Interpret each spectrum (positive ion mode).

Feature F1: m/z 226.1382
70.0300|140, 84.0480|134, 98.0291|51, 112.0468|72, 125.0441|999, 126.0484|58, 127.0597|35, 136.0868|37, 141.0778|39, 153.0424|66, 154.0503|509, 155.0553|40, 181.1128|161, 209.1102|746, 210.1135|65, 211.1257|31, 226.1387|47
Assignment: Losses from the precursor: NH3 to 209.1102. RT = 18 s

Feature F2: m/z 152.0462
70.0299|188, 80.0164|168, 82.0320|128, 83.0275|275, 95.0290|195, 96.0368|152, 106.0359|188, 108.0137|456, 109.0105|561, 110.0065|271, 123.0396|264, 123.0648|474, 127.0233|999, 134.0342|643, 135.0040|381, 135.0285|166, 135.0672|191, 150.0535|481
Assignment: Ion C6H6N3O2+, likely [M+H]+ of C6H5N3O2; structure open. Much of the strong signal is not assigned to this ion. RT = 21 s

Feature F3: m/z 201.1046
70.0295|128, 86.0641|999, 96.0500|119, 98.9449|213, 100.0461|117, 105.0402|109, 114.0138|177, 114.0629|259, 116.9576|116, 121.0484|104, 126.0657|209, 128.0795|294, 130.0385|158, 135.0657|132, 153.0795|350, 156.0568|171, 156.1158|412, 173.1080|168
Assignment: Unassigned. RT = 36 s

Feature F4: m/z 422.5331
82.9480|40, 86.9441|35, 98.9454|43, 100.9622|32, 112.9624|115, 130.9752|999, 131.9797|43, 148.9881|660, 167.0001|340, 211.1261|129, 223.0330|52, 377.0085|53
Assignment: Likely inorganic or metal-containing ion. Confidence 0.80. RT = 2 s

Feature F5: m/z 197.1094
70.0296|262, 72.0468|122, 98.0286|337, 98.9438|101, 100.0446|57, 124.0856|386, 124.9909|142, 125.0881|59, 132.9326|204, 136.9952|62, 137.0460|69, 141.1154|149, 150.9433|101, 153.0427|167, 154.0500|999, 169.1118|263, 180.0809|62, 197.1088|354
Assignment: Unassigned. RT = 11 s

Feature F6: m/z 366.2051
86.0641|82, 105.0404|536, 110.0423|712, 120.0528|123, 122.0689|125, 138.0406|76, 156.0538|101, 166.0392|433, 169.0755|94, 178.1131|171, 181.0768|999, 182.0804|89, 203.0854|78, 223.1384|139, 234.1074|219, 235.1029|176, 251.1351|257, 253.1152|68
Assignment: No annotation. RT = 33 s

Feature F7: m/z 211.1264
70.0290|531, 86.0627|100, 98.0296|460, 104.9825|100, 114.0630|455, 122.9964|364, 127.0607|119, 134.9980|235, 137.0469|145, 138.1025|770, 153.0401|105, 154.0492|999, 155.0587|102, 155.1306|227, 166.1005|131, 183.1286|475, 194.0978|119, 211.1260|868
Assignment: No confident match or formula. RT = 8 s

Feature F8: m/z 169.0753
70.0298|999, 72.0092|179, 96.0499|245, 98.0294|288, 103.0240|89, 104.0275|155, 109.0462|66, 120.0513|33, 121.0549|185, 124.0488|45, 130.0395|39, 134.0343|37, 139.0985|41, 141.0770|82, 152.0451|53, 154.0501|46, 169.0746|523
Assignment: Unknown. RT = 36 s

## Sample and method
Source: Staphylococcus sp.
MS platform: impact HD
Material: culture extract of skin isolate
Medium: TSB
Extract: SPE HLB, 100% MeOH elution
Setting: human skin isolate
Project: Human Skin Microbiome Isolates
Keywords: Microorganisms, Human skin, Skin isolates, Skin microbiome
